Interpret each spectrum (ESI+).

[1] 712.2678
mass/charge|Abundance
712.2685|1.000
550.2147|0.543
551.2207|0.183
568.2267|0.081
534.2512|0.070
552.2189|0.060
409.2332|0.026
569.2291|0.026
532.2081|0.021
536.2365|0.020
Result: Neutral losses: C6H10O5 to 550.2147. RT 265 s.

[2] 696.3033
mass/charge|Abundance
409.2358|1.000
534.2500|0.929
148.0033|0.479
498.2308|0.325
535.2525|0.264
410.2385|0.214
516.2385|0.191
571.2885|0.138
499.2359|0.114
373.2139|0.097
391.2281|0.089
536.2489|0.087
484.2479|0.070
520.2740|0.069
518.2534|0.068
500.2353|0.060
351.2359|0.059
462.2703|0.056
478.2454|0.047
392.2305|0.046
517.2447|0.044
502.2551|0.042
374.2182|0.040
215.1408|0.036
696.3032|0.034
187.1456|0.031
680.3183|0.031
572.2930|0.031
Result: Tentative composition C32H51NNaO12S+. RT 266 s.
Annotated peaks: 351.2359 C21H35O2S+; 391.2281 C21H36NaO3S+; 409.2358 C24H34NaO4+; 462.2703 C22H40NO9+; 516.2385 C26H39NNaO6S+; 534.2500 C26H41NNaO7S+; 696.3032 precursor
Ranked candidates for C32H51NO12S [M+Na]+: CC(CCC(=O)NCCS(=O)(=O)O)C1CCC2C3C(O)CC4=CC(=O)CCC4(C)C3CC(OC3OC(CO)C(O)C(O)C3O)C12C (in silico): 0.12; CC(CCC(=O)NCCS(=O)(=O)O)C1CCC2C3C(OC4OC(CO)C(O)C(O)C4O)CC4=CC(=O)CCC4(C)C3CC(O)C12C (in silico): 0.03; something else: 0.85

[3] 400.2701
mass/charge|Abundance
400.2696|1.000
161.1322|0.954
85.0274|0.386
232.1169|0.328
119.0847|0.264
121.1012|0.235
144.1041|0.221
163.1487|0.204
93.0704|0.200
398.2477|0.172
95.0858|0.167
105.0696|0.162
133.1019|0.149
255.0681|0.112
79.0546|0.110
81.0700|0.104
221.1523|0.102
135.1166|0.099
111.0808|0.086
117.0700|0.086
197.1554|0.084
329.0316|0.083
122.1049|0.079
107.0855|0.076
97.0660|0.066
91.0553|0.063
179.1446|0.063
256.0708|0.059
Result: Tentatively the lipid CAR 14:2;O2 (C21H37NO6, [M+H]+). RT 266 s.
Annotated peaks: 79.0546 C6H7+; 81.0700 C6H9+; 85.0274 C4H5O2+; 93.0704 C7H9+; 95.0858 C7H11+; 105.0696 C8H9+; 107.0855 C8H11+; 111.0808 C7H11O+; 117.0700 C9H9+; 119.0847 C9H11+; 121.1012 C9H13+; 133.1019 C10H13+; 135.1166 C10H15+; 161.1322 C12H17+; 163.1487 C12H19+; 232.1169 C10H18NO5+; 400.2696 precursor

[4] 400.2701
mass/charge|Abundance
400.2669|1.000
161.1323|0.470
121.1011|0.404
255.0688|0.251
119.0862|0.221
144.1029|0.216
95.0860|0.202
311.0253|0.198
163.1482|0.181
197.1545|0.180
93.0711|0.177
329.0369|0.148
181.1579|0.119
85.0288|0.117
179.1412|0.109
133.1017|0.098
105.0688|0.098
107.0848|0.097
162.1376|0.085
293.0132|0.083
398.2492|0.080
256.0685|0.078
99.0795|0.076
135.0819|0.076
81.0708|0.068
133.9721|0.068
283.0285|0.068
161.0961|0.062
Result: Fragments with one fitting formula: 163.1482 C12H19+, 161.1323 C12H17+, 133.1017 C10H13+, 121.1011 C9H13+, 119.0862 C9H11+, 107.0848 C8H11+, 95.0860 C7H11+, 85.0288 C4H5O2+. RT 267 s.

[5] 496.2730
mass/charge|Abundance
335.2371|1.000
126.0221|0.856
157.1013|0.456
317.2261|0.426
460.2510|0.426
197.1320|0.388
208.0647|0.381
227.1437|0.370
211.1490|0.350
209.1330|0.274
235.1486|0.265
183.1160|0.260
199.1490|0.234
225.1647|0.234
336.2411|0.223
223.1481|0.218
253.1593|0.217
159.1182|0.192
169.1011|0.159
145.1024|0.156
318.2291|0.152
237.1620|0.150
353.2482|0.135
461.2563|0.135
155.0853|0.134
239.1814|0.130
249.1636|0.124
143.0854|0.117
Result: [M+H-H2O]+ of C26H43NO7S; a weak lead is 7-oxo-taurodeoxycholate, CC(CCC(=O)NCCS(=O)(=O)O)C1CCC2C3C(=O)CC4CC(O)CCC4(C)C3CC(O)C12C or something close to it. Likely class: Steroids and steroid derivatives. RT 269 s.
Annotated peaks: 126.0221 C2H8NO3S+; 143.0854 C11H11+; 155.0853 C12H11+; 157.1013 C12H13+; 169.1011 C13H13+; 183.1160 C14H15+; 197.1320 C15H17+; 199.1490 C15H19+; 208.0647 C7H14NO4S+; 209.1330 C16H17+; 211.1490 C16H19+; 223.1481 C17H19+; 225.1647 C17H21+; 227.1437 C16H19O+; 235.1486 C18H19+; 249.1636 C19H21+; 253.1593 C18H21O+; 317.2261 C24H29+; 335.2371 C24H31O+; 353.2482 C24H33O2+; 460.2510 C26H38NO4S+
Ranked candidates: 7-oxo-taurodeoxycholate, CC(CCC(=O)NCCS(=O)(=O)O)C1CCC2C3C(=O)CC4CC(O)CCC4(C)C3CC(O)C12C as [M+H-H2O]+: 0.28; CC(CCC(=O)NCCS(=O)(=O)O)C1CCC2C3=CCC4CC(O)CCC4(C)C3CC(=O)C21C as [M+H]+ (in silico): 0.09; something else: 0.63

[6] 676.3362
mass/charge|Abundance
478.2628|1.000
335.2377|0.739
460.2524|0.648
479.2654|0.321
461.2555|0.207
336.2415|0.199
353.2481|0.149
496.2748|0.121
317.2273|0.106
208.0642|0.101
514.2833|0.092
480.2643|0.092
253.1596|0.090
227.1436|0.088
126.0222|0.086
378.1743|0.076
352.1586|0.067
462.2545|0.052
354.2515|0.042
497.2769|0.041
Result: Likely formula C32H53NO12S ([M+H]+, ion C32H54NO12S+). Likely class: Steroids and steroid derivatives. RT 278 s.
Annotated peaks: 126.0222 C2H8NO3S+; 208.0642 C7H14NO4S+; 227.1436 C16H19O+; 253.1596 C18H21O+; 317.2273 C24H29+; 335.2377 C24H31O+; 353.2481 C24H33O2+; 460.2524 C22H38NO9+; 514.2833 C26H44NO7S+

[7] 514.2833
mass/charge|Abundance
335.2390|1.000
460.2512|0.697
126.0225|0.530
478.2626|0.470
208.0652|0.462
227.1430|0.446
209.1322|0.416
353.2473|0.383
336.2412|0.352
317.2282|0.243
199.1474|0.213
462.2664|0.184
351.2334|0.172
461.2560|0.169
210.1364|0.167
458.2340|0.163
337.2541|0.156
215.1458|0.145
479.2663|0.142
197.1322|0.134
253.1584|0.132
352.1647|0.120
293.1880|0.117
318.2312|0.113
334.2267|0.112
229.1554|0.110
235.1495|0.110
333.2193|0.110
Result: Tentatively 7-oxo-taurodeoxycholate, CC(CCC(=O)NCCS(=O)(=O)O)C1CCC2C3C(=O)CC4CC(O)CCC4(C)C3CC(O)C12C (C26H43NO7S, [M+H]+). Likely class: Steroids and steroid derivatives. RT 279 s.
Annotated peaks: 126.0225 C2H8NO3S+; 197.1322 C15H17+; 199.1474 C15H19+; 209.1322 C16H17+; 215.1458 C12H23OS+; 227.1430 C16H19O+; 253.1584 C18H21O+; 317.2282 C21H33S+; 335.2390 C21H35OS+; 337.2541 C24H33O+; 351.2334 C24H31O2+; 353.2473 C24H33O2+; 460.2512 C26H38NO4S+; 478.2626 C26H40NO5S+
Ranked candidates for C26H43NO7S [M+H]+: 7-oxo-taurodeoxycholate, CC(CCC(=O)NCCS(=O)(=O)O)C1CCC2C3C(=O)CC4CC(O)CCC4(C)C3CC(O)C12C: 0.50; something else: 0.50

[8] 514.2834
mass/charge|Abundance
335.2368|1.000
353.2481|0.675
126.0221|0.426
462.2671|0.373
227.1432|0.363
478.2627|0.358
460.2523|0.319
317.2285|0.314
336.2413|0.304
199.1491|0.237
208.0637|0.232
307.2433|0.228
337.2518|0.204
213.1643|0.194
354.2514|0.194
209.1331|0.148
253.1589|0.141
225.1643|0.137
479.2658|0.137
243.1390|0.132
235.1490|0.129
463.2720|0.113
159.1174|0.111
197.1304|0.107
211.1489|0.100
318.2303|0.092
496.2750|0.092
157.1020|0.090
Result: Tentatively 7-oxo-taurodeoxycholate, CC(CCC(=O)NCCS(=O)(=O)O)C1CCC2C3C(=O)CC4CC(O)CCC4(C)C3CC(O)C12C (C26H43NO7S, [M+H]+). Likely class: Steroids and steroid derivatives. RT 281 s.
Annotated peaks: 126.0221 C2H8NO3S+; 157.1020 C12H13+; 159.1174 C12H15+; 199.1491 C15H19+; 208.0637 C7H14NO4S+; 209.1331 C16H17+; 211.1489 C16H19+; 213.1643 C16H21+; 225.1643 C17H21+; 227.1432 C16H19O+; 235.1490 C18H19+; 243.1390 C16H19O2+; 253.1589 C18H21O+; 307.2433 C23H31+; 317.2285 C21H33S+; 335.2368 C24H31O+; 337.2518 C24H33O+; 353.2481 C24H33O2+; 460.2523 C26H38NO4S+; 478.2627 C26H40NO5S+; 496.2750 C26H42NO6S+
Ranked candidates for C26H43NO7S [M+H]+: 7-oxo-taurodeoxycholate, CC(CCC(=O)NCCS(=O)(=O)O)C1CCC2C3C(=O)CC4CC(O)CCC4(C)C3CC(O)C12C: 0.69; something else: 0.31

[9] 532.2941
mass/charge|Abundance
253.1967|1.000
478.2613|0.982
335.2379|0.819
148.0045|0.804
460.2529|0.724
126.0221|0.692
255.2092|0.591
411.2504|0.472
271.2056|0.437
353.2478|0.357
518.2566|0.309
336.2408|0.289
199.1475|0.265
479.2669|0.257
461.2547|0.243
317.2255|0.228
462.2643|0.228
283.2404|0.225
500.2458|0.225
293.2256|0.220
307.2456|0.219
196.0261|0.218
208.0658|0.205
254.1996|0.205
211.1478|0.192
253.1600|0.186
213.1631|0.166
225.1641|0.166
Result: Likely formula C26H45NO8S ([M+H]+, ion C26H46NO8S+). Likely class: Steroids and steroid derivatives. RT 282 s.
Annotated peaks: 126.0221 C2H8NO3S+; 199.1475 C15H19+; 211.1478 C16H19+; 213.1631 C16H21+; 225.1641 C17H21+; 271.2056 C19H27O+; 307.2456 C20H35S+; 317.2255 C24H29+; 335.2379 C24H31O+; 353.2478 C24H33O2+; 460.2529 C26H38NO4S+; 478.2613 C26H40NO5S+; 500.2458 C25H40O8S+•

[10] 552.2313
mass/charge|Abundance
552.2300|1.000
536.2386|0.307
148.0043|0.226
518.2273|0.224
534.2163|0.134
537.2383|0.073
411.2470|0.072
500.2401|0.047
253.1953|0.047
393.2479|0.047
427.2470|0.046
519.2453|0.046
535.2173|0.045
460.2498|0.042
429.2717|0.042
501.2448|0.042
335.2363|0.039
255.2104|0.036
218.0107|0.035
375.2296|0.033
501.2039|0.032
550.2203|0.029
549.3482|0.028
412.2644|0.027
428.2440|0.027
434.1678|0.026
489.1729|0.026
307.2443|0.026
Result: Tentative composition C27H35N3NaO8+. RT 282 s.

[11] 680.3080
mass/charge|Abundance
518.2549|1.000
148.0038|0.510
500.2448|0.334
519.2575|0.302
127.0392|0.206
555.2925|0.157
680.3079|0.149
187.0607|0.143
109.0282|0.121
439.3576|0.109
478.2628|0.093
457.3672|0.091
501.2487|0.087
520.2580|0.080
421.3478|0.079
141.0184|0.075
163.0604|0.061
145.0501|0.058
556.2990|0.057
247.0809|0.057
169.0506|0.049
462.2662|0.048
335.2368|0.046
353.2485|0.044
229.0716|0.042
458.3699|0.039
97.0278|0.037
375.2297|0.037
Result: Tentative composition C32H51NNaO11S+. RT 285 s.
Annotated peaks: 109.0282 C6H5O2+; 127.0392 C6H7O3+; 141.0184 C6H5O4+; 145.0501 C6H9O4+; 163.0604 C6H11O5+; 187.0607 C8H11O5+; 229.0716 C10H13O6+; 247.0809 C10H15O7+; 439.3576 C30H47O2+; 500.2448 C26H39NNaO5S+; 518.2549 C26H41NNaO6S+; 555.2925 C30H44NaO8+; 680.3079 precursor

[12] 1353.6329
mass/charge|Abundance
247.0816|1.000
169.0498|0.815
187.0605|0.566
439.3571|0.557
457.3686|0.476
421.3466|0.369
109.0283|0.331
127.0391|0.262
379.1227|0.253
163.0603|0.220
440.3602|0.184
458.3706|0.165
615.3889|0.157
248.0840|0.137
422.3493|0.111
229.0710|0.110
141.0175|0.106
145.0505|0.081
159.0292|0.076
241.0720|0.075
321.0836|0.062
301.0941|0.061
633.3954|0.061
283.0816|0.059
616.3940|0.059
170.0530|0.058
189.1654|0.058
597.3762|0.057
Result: Tentative composition C63H101O31+. Likely class: Organooxygen compounds. RT 287 s.
Annotated peaks: 109.0283 C6H5O2+; 127.0391 C6H7O3+; 141.0175 C6H5O4+; 145.0505 C6H9O4+; 159.0292 C6H7O5+; 163.0603 C6H11O5+; 169.0498 C8H9O4+; 187.0605 C8H11O5+; 229.0710 C10H13O6+; 247.0816 C10H15O7+; 283.0816 C13H15O7+; 379.1227 C15H23O11+; 421.3466 C30H45O+; 439.3571 C30H47O2+; 457.3686 C30H49O3+

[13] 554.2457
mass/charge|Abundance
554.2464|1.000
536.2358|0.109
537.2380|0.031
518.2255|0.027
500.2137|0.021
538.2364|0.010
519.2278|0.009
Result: Candidate ion formulas, none certain: C23H40NO14+, score 0.86. The first would be C23H39NO14 as [M+H]+. Assuming C23H40NO14+: assigned ions: 536.2358 C23H38NO13+, 518.2255 C23H36NO12+, 500.2137 C23H34NO11+. Neutral losses: H2O to 536.2358, 2 H2O to 518.2255, 3 H2O to 500.2137. RT 296 s.

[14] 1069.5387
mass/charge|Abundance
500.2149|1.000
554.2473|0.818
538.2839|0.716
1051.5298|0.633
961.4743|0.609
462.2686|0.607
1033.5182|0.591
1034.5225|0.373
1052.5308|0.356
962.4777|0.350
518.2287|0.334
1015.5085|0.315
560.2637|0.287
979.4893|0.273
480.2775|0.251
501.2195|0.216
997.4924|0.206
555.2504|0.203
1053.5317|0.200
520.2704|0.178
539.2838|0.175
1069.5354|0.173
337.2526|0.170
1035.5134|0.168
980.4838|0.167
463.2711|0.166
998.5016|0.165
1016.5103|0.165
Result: Neutral losses: H2O to 1051.5298, 2 H2O to 1033.5182, 3 H2O to 1015.5085. RT 299 s.

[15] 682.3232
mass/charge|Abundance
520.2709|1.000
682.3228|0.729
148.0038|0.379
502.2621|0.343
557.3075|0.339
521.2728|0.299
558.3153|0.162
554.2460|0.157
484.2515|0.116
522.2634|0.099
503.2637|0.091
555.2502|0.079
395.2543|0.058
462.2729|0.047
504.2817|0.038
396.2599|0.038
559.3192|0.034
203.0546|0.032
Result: Likely formula C32H53NO11S ([M+Na]+, ion C32H53NNaO11S+). Likely class: Steroids and steroid derivatives. RT 303 s.
Annotated peaks: 395.2543 C24H36NaO3+; 520.2709 C26H43NNaO6S+; 557.3075 C30H46NaO8+; 558.3153 C30H47NaO8+•; 682.3228 precursor
Ranked candidates for C32H53NO11S [M+Na]+: CC(CCC(=O)NCCS(=O)(=O)O)C1CCC2C3C(=O)CC4CC(OC5OC(CO)C(O)C(O)C5O)CCC4(C)C3CCC12C (in silico): 0.14; CC(CCC(=O)NCCS(=O)(=O)O)C1CCC2C3C(OC4OC(CO)C(O)C(O)C4O)CC4CC(=O)CCC4(C)C3CCC12C (in silico): 0.04; something else: 0.82

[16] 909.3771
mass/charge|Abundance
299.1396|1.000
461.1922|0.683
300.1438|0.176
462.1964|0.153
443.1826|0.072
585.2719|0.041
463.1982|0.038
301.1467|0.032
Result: [M+H]+ of C45H56N4O16; a weak lead is C=CC1=C(C)C(=Cc2[nH]c(Cc3[nH]c(C=C4NC(=O)C(C)=C4C=C)c(C)c3CCC(=O)OC3OC(CO)C(O)C(O)C3O)c(CCC(=O)OC3OC(CO)C(O)C(O)C3O)c2C)NC1=O or something close to it. Likely class: Tetrapyrroles and derivatives. RT 311 s.
Annotated peaks: 299.1396 C17H19N2O3+; 443.1826 C23H27N2O7+; 585.2719 C33H37N4O6+
Ranked candidates for C45H56N4O16 [M+H]+: C=CC1=C(C)C(=Cc2[nH]c(Cc3[nH]c(C=C4NC(=O)C(C)=C4C=C)c(C)c3CCC(=O)OC3OC(CO)C(O)C(O)C3O)c(CCC(=O)OC3OC(CO)C(O)C(O)C3O)c2C)NC1=O: 0.56; C=CC1=C(C)C(=Cc2[nH]c(Cc3c(CCC(=O)OC4OC(CO)C(O)C(O)C4O)c(C)c(C=C4NC(=O)C(C)=C4C=C)n3C3OC(CO)C(O)C(O)C3O)c(CCC(=O)O)c2C)NC1=O (in silico): 0.03; something else: 0.41

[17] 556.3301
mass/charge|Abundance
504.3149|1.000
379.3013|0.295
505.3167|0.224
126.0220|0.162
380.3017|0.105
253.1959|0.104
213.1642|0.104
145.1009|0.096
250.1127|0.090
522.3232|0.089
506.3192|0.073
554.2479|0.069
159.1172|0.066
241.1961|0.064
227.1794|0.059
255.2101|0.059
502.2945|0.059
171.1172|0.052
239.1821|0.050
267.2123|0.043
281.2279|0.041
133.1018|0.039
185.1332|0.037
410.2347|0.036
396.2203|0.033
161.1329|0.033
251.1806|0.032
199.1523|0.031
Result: The ion is C29H50NO7S+. RT 332 s.

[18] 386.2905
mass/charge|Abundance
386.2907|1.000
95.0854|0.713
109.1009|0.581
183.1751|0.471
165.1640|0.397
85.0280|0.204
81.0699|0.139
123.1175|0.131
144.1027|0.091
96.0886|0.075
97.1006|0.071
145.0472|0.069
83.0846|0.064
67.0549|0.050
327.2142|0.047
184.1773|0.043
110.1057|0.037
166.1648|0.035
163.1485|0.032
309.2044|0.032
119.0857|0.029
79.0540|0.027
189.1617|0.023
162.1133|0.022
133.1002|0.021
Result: Likely formula C21H39NO5 ([M+H]+, ion C21H40NO5+). RT 339 s.
Annotated peaks: 67.0549 C5H7+; 81.0699 C6H9+; 83.0846 C6H11+; 85.0280 C4H5O2+; 95.0854 C7H11+; 97.1006 C7H13+; 109.1009 C8H13+; 119.0857 C9H11+; 123.1175 C9H15+; 144.1027 C7H14NO2+; 163.1485 C12H19+; 165.1640 C12H21+; 183.1751 C12H23O+; 386.2907 precursor

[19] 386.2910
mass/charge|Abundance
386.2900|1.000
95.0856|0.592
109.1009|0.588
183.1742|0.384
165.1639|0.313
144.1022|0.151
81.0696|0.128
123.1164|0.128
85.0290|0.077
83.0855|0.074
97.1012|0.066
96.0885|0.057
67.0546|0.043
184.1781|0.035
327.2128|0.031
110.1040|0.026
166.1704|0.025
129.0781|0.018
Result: Likely formula C21H39NO5 ([M+H]+, ion C21H40NO5+). RT 343 s.
Annotated peaks: 67.0546 C5H7+; 81.0696 C6H9+; 83.0855 C6H11+; 85.0290 C4H5O2+; 95.0856 C7H11+; 97.1012 C7H13+; 109.1009 C8H13+; 123.1164 C9H15+; 144.1022 C7H14NO2+; 165.1639 C12H21+; 183.1742 C12H23O+; 386.2900 precursor

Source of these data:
Source: Acinonyx jubatus
Mass spectrometer: maXis
Material: feces
Health: healthy
Treatment: original diet (Special Beef)
Method: C18 positive ESI maXis
Data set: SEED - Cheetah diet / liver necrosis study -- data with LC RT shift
